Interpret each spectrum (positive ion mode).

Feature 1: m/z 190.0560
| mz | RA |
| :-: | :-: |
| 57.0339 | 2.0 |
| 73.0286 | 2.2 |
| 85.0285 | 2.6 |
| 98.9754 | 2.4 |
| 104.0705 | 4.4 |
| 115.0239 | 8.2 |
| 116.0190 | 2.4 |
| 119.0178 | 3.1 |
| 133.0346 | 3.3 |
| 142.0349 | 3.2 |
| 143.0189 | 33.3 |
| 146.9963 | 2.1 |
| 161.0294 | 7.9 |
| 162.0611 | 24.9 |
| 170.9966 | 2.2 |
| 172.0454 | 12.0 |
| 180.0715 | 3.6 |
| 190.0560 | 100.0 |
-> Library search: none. No confident formula. Precursor loses H2O to 172.0454, CO to 162.0611, C2H5NO2 to 115.0239. Retention time: 14 s.

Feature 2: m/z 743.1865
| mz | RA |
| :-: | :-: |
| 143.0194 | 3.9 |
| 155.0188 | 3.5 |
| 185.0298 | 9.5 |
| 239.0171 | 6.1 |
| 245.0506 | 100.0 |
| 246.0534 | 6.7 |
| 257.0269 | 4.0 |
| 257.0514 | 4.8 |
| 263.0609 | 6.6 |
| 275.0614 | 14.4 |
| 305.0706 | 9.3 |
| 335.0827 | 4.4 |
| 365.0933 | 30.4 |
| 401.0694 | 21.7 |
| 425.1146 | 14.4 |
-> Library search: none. Tentative formulas, best first: C22H40N4O22P+ 0.11. Retention time: 18 s.

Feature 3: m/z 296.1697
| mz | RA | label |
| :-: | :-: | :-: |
| 58.0656 | 4.9 | C3H8N+ |
| 100.0757 | 32.3 | C5H10NO+ |
| 102.0550 | 11.1 | C4H8NO2+ |
| 132.0656 | 3.8 |  |
| 160.0606 | 3.9 |  |
| 162.0656 | 4.4 |  |
| 162.1126 | 100.0 | C7H16NO3+ |
| 163.1161 | 3.5 |  |
| 190.1075 | 18.7 | C8H16NO4+ |
| 296.1699 | 52.3 | C12H26NO7+ (precursor) |
-> Tentative composition C12H26NO7+. This ion alone may not settle the call. Retention time: 24 s.

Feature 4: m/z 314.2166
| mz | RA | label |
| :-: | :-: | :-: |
| 87.0441 | 19.6 | C4H7O2+ |
| 89.0598 | 83.5 | C4H9O2+ |
| 101.0600 | 8.8 | C5H9O2+ |
| 103.0389 | 9.4 | C4H7O3+ |
| 119.0704 | 8.5 | C5H11O3+ |
| 122.0814 | 10.7 |  |
| 133.0859 | 43.7 |  |
| 134.0810 | 22.6 |  |
| 149.0600 | 8.2 | C9H9O2+ |
| 151.0966 | 9.0 | C6H15O4+ |
| 163.0963 | 8.0 | C7H15O4+ |
| 177.1120 | 21.4 |  |
| 182.0426 | 15.1 |  |
| 195.1226 | 7.8 | C8H19O5+ |
| 207.0537 | 7.9 |  |
| 257.0742 | 9.4 |  |
| 269.1592 | 100.0 | C11H25O7+ (C2H7N lost) |
| 270.1631 | 6.9 |  |
-> Tentative composition C13H32NO7+. This spectrum alone may not be enough to confirm it. Retention time: 38 s.

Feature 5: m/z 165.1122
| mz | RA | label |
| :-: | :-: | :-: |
| 59.0496 | 100.0 | C3H7O+ |
| 69.0338 | 5.1 | C4H5O+ (C3H12O3 lost) |
| 87.0441 | 5.4 | C4H7O2+ (C3H10O2 lost) |
| 89.0598 | 19.2 | C4H9O2+ (C3H8O2 lost) |
| 103.0754 | 40.7 | C5H11O2+ from *CCOCCOC |
| 142.9670 | 3.6 |  |
-> [M+H]+ of C7H16O4, probably Triethylene glycol monomethyl ether, COCCOCCOCCO. Likely class: Organooxygen compounds. Retention time: 42 s.
Ranked candidates for C7H16O4 [M+H]+: 0.73 Triethylene glycol monomethyl ether, COCCOCCOCCO | 0.27 other

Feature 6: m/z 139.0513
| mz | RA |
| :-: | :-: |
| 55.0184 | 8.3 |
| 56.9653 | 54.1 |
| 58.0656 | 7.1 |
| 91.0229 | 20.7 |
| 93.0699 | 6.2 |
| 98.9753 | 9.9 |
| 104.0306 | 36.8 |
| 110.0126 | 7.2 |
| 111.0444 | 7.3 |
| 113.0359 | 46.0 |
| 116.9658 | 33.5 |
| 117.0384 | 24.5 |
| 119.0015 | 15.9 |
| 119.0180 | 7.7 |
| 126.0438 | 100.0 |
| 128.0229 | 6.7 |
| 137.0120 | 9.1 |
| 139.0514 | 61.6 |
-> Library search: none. No confident formula. By mass alone: 111.0444 C6H7O2+, 55.0184 C3H3O+. Retention time: 49 s.

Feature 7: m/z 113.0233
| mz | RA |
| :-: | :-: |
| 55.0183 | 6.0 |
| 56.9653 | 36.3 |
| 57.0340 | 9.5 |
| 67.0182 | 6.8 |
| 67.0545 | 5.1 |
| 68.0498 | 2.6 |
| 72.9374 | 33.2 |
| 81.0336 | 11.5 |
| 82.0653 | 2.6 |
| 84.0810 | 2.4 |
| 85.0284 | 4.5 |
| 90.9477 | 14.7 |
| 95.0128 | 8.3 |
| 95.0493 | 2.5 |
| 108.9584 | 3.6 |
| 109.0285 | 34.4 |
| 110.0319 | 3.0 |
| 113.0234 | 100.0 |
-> Tentative composition C5H5O3+. Possibly formed in the source. Retention time: 52 s.

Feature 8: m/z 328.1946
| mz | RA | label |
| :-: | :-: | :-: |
| 73.0287 | 12.7 | C3H5O2+ |
| 87.0441 | 7.1 | C4H7O2+ |
| 89.0597 | 100.0 | C4H9O2+ from *CCOCCO |
| 90.0630 | 7.0 |  |
| 99.0440 | 4.8 | C5H7O2+ |
| 115.0391 | 4.1 | C5H7O3+ |
| 133.0859 | 52.7 |  |
| 134.0893 | 5.7 |  |
| 143.0344 | 3.1 |  |
| 161.0443 | 5.6 | C6H9O5+ |
| 177.1121 | 11.4 | C8H17O4+ from *CCOCCOCCOCCO |
| 195.1229 | 3.2 |  |
| 203.0588 | 6.0 |  |
| 221.0698 | 4.6 |  |
| 247.1178 | 5.7 | C11H19O6+ (C2H11NO2 lost) |
| 283.1747 | 22.5 | C12H27O7+ (CH3NO lost) |
-> [M+NH4]+ of C13H26O8, probably O=COCCOCCOCCOCCOCCOCCO. Likely class: Carboxylic acids and derivatives. Retention time: 65 s.
Ranked candidates for C13H26O8 [M+NH4]+: 0.74 O=COCCOCCOCCOCCOCCOCCO | 0.26 other

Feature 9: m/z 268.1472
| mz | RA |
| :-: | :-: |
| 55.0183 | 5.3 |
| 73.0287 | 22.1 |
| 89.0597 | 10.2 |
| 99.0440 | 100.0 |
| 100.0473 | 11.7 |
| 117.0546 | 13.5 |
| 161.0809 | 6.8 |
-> Likely formula C11H22O7 ([M+H]+, ion C11H23O7+). The selected precursor is its M+1 isotope peak. Retention time: 88 s.

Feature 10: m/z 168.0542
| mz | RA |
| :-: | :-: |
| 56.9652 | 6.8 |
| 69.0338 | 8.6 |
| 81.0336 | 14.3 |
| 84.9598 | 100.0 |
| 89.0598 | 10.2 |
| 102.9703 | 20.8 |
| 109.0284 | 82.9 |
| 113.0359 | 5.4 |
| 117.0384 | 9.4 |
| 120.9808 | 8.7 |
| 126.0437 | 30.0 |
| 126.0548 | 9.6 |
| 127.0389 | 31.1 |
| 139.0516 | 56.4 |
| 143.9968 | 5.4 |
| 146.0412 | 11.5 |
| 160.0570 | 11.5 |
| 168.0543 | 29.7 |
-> Reads as metal adduct ion. Retention time: 89 s.

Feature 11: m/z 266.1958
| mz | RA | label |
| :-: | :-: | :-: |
| 55.0183 | 4.5 | C3H3O+ |
| 73.0287 | 31.7 | C3H5O2+ |
| 87.0441 | 13.5 | C4H7O2+ |
| 89.0597 | 26.1 | C4H9O2+ |
| 99.0440 | 100.0 | C5H7O2+ |
| 103.0389 | 5.4 | C4H7O3+ |
| 115.0753 | 21.3 | C6H11O2+ |
| 117.0546 | 23.7 | C5H9O3+ |
| 131.0702 | 4.5 | C6H11O3+ |
| 133.0859 | 15.4 |  |
| 161.0809 | 8.5 |  |
| 203.1277 | 21.7 | C10H19O4+ (C2H9NO lost) |
| 221.1387 | 4.2 | C10H21O5+ (C2H7N lost) |
| 266.1959 | 6.3 | C12H28NO5+ (precursor) |
-> Tentative composition C12H28NO5+. Retention time: 91 s.

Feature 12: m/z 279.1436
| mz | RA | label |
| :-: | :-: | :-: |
| 59.0496 | 3.8 |  |
| 73.0287 | 19.1 | C3H5O2+ |
| 85.0286 | 100.0 | C4H5O2+ |
| 87.0442 | 27.7 | C4H7O2+ |
| 89.0598 | 95.2 | C4H9O2+ |
| 99.0444 | 3.2 |  |
| 103.0390 | 45.2 | C4H7O3+ |
| 103.0751 | 3.4 |  |
| 129.0546 | 17.1 | C6H9O3+ |
| 131.0703 | 11.0 | C6H11O3+ |
| 133.0860 | 8.0 |  |
| 149.0234 | 5.0 | C8H5O3+ |
| 173.0810 | 14.1 | C8H13O4+ |
| 175.0966 | 3.2 |  |
| 177.1121 | 3.5 |  |
-> Likely formula C12H22O7 ([M+H]+, ion C12H23O7+). Retention time: 92 s.
Ranked candidates for C12H22O7 [M+H]+: 0.11 OCCOCCOC=COC=COCCOCCO | 0.89 other

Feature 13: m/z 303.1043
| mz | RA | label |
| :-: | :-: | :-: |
| 231.0840 | 54.0 | C8H16NaO6+ (C3H4O2 lost) |
| 232.0871 | 2.4 |  |
| 259.0788 | 1.8 |  |
| 285.1300 | 1.7 |  |
| 303.1045 | 100.0 | C11H20NaO8+ (precursor) |
-> Likely formula C11H20O8 ([M+Na]+, ion C11H20NaO8+). Retention time: 96 s.

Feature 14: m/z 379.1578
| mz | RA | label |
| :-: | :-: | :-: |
| 303.1407 | 9.8 | C12H24NaO7+ (C2H4O3 lost) |
| 361.1473 | 100.0 | C14H26NaO9+ (H2O lost) |
| 362.1506 | 6.6 |  |
| 379.1547 | 21.5 | C14H28NaO10+ (precursor) |
-> Tentative composition C14H28NaO10+. Retention time: 98 s.

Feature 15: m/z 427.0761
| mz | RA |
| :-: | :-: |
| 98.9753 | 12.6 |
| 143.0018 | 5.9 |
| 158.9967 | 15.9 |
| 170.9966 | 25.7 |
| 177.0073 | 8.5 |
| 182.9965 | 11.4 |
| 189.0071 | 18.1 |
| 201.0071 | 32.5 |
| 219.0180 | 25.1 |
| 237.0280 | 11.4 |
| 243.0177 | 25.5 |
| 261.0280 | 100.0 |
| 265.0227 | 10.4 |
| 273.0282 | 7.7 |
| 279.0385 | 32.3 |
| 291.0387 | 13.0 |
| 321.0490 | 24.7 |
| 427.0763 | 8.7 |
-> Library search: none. Tentative formulas, best first: C16H21NaO10P+ 0.23; C11H25O13P2+ 0.18; C12H19N4O11S+ 0.10. Precursor loses C6H10O5 to 265.0227. Retention time: 99 s.

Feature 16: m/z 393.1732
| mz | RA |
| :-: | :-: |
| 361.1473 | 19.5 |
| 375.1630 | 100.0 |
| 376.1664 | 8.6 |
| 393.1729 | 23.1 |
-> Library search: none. Tentative formulas, best first: C15H30NaO10+ 0.58; C21H29O5S+ 0.27. Top candidate: [M+Na]+ of C15H30O10. Assuming C15H30NaO10+: main product ions: 375.1630 C15H28NaO9+, 361.1473 C14H26NaO9+. Precursor loses H2O to 375.1630, CH4O to 361.1473. Retention time: 104 s.

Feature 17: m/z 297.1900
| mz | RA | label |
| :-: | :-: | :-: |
| 59.0496 | 46.4 | C3H7O+ |
| 73.0287 | 16.6 | C3H5O2+ |
| 85.0649 | 12.0 | C5H9O+ |
| 87.0441 | 100.0 | C4H7O2+ |
| 89.0598 | 87.5 | C4H9O2+ |
| 99.0440 | 5.3 | C5H7O2+ |
| 103.0390 | 11.8 | C4H7O3+ |
| 103.0754 | 45.8 | C5H11O2+ |
| 115.0754 | 20.6 | C6H11O2+ |
| 127.0753 | 12.5 | C7H11O2+ |
| 129.0910 | 20.5 | C7H13O2+ |
| 131.0704 | 4.4 | C6H11O3+ |
| 133.0859 | 75.3 |  |
| 147.1016 | 7.4 | C7H15O3+ |
| 151.0966 | 9.1 | C6H15O4+ |
| 173.0809 | 4.4 |  |
| 177.1123 | 4.1 | C8H17O4+ |
| 263.1487 | 10.8 | C12H23O6+ (CH6O lost) |
-> [M+H]+ of C13H28O7; best candidate, uncertain: hexaethylene glycol monomethyl ether, COCCOCCOCCOCCOCCOCCO. Retention time: 108 s.
Ranked candidates for C13H28O7 [M+H]+: 0.66 hexaethylene glycol monomethyl ether, COCCOCCOCCOCCOCCOCCO | 0.34 other

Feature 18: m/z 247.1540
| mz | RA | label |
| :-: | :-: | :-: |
| 71.0494 | 6.6 | C4H7O+ |
| 73.0287 | 89.0 | C3H5O2+ |
| 87.0442 | 4.7 | C4H7O2+ |
| 89.0598 | 6.5 | C4H9O2+ |
| 99.0441 | 16.4 | C5H7O2+ |
| 115.0754 | 100.0 | C6H11O2+ |
| 116.0787 | 3.9 |  |
| 141.0545 | 5.6 |  |
-> Likely formula C12H22O5 ([M+H]+, ion C12H23O5+). Retention time: 109 s.

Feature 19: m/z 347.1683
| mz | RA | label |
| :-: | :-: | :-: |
| 217.1048 | 4.3 | C8H18NaO5+ |
| 275.1099 | 97.9 | C10H20NaO7+ (C4H8O lost) |
| 276.1132 | 5.4 |  |
| 289.1253 | 4.4 | C11H22NaO7+ (C3H6O lost) |
| 319.1360 | 4.8 | C12H24NaO8+ (C2H4 lost) |
| 329.1571 | 17.5 | C14H26NaO7+ (H2O lost) |
| 347.1686 | 100.0 | C14H28NaO8+ (precursor) |
-> Tentative composition C14H28NaO8+. This scan alone may not settle the call. Retention time: 109 s.

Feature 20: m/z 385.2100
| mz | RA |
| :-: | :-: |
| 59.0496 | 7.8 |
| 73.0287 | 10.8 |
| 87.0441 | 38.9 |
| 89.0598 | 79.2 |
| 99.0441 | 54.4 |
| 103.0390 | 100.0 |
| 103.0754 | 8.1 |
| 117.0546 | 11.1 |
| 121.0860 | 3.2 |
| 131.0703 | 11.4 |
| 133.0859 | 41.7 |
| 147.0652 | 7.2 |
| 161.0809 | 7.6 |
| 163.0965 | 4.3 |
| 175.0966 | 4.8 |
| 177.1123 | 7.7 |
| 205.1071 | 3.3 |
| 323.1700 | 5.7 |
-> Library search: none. No confident formula. By mass alone: 131.0703 C6H11O3+, 117.0546 C5H9O3+, 103.0754 C5H11O2+, 103.0390 C4H7O3+, 99.0441 C5H7O2+, 89.0598 C4H9O2+, 87.0441 C4H7O2+, 73.0287 C3H5O2+, 59.0496 C3H7O+. Retention time: 110 s.

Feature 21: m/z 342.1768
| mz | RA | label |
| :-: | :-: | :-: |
| 71.0494 | 17.5 | C4H7O+ |
| 73.0287 | 27.5 | C3H5O2+ |
| 85.0649 | 24.6 | C5H9O+ |
| 87.0442 | 55.9 | C4H7O2+ |
| 89.0598 | 100.0 | C4H9O2+ |
| 99.0441 | 25.6 | C5H7O2+ |
| 103.0390 | 29.4 | C4H7O3+ |
| 115.0755 | 26.3 | C6H11O2+ |
| 117.0547 | 74.9 | C5H9O3+ |
| 127.0754 | 97.0 | C7H11O2+ |
| 129.0910 | 23.2 | C7H13O2+ |
| 133.0860 | 55.7 |  |
| 143.0703 | 38.3 | C7H11O3+ |
| 157.0861 | 20.8 | C8H13O3+ |
| 187.0966 | 20.9 | C9H15O4+ |
| 219.1227 | 16.2 | C10H19O5+ |
| 263.1489 | 19.4 | C12H23O6+ (CH5NO3 lost) |
| 307.1745 | 24.4 |  |
-> Likely formula C13H24O9 ([M+NH4]+, ion C13H28NO9+). This scan alone may not settle the call. Retention time: 114 s.
Ranked candidates for C13H24O9 [M+NH4]+: 0.13 COC(=O)COCCOCCOCCOCCOCC(=O)O | 0.87 other

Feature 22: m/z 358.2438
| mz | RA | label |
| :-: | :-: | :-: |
| 59.0496 | 78.8 | C3H7O+ |
| 73.0287 | 5.4 | C3H5O2+ |
| 87.0442 | 11.9 | C4H7O2+ |
| 89.0598 | 91.7 | C4H9O2+ |
| 99.0441 | 11.6 | C5H7O2+ |
| 100.0475 | 4.0 |  |
| 103.0754 | 100.0 | C5H11O2+ from *CCOCCOC |
| 117.0548 | 5.9 | C5H9O3+ |
| 133.0860 | 55.3 |  |
| 147.1016 | 38.8 | C7H15O3+ from *CCOCCOCCOC |
| 177.1123 | 15.8 | C8H17O4+ |
| 341.2174 | 27.1 | C15H33O8+ (NH3 lost) |
-> [M+NH4]+ of C15H32O8, probably COCCOCCOCCOCCOCCOCCOCCO. Retention time: 117 s.
Ranked candidates for C15H32O8 [M+NH4]+: 0.74 COCCOCCOCCOCCOCCOCCOCCO | 0.26 other

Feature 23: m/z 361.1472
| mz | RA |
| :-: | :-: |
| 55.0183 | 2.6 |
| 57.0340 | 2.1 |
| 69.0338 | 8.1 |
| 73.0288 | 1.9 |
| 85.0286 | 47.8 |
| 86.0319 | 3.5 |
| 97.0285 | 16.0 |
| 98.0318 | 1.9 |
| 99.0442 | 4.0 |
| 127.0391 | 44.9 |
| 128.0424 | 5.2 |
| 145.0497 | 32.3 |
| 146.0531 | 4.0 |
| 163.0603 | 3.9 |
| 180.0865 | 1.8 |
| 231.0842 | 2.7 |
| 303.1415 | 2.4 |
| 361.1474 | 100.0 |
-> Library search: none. Tentative formulas, best first: C14H26NaO9+ 0.38. By mass alone: 145.0497 C6H9O4+, 127.0391 C6H7O3+, 99.0442 C5H7O2+, 97.0285 C5H5O2+, 85.0286 C4H5O2+, 69.0338 C4H5O+, 55.0183 C3H3O+. Retention time: 117 s.

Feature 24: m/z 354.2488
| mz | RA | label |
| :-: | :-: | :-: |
| 59.0496 | 27.4 | C3H7O+ |
| 73.0287 | 23.7 | C3H5O2+ |
| 87.0441 | 7.7 | C4H7O2+ |
| 89.0598 | 63.1 | C4H9O2+ |
| 99.0441 | 5.9 | C5H7O2+ |
| 103.0390 | 3.4 |  |
| 115.0754 | 39.1 | C6H11O2+ |
| 117.0546 | 100.0 | C5H9O3+ |
| 133.0860 | 32.7 |  |
| 143.0705 | 4.2 | C7H11O3+ |
| 159.1016 | 3.4 |  |
| 161.0811 | 5.8 | C7H13O4+ |
| 177.1119 | 5.8 | C8H17O4+ |
| 354.2484 | 6.5 | C16H36NO7+ (precursor) |
-> Likely formula C16H32O7 ([M+NH4]+, ion C16H36NO7+). Retention time: 118 s.

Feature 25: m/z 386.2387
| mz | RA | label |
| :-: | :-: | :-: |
| 59.0496 | 5.5 | C3H7O+ |
| 73.0287 | 66.1 | C3H5O2+ |
| 87.0442 | 100.0 | C4H7O2+ |
| 89.0598 | 54.6 | C4H9O2+ |
| 99.0441 | 13.1 | C5H7O2+ |
| 103.0390 | 29.9 | C4H7O3+ |
| 113.0596 | 6.7 | C6H9O2+ |
| 115.0754 | 8.7 | C6H11O2+ |
| 117.0546 | 14.3 | C5H9O3+ |
| 131.0340 | 22.7 | C5H7O4+ |
| 131.0703 | 31.1 | C6H11O3+ |
| 133.0859 | 32.0 |  |
| 175.0966 | 8.4 | C8H15O4+ |
| 177.1122 | 8.0 | C8H17O4+ |
| 219.1229 | 12.6 |  |
| 307.1742 | 5.0 | C14H27O7+ (C2H9NO2 lost) |
| 349.1537 | 5.4 |  |
| 369.1754 | 5.1 |  |
-> Likely formula C16H32O9 ([M+NH4]+, ion C16H36NO9+). Retention time: 118 s.
Ranked candidates for C16H32O9 [M+NH4]+: 0.09 COC(=O)CCOCCOCCOCCOCCOCCOCCO | 0.05 CCOC(=O)COCCOCCOCCOCCOCCOCCO | 0.86 other

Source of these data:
Source given for the study: environmental samples
Instrument: Q Exactive
Preparation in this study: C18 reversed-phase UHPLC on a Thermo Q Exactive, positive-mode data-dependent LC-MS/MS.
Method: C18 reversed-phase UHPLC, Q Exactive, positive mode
Title: EMP 500 Metabolomics
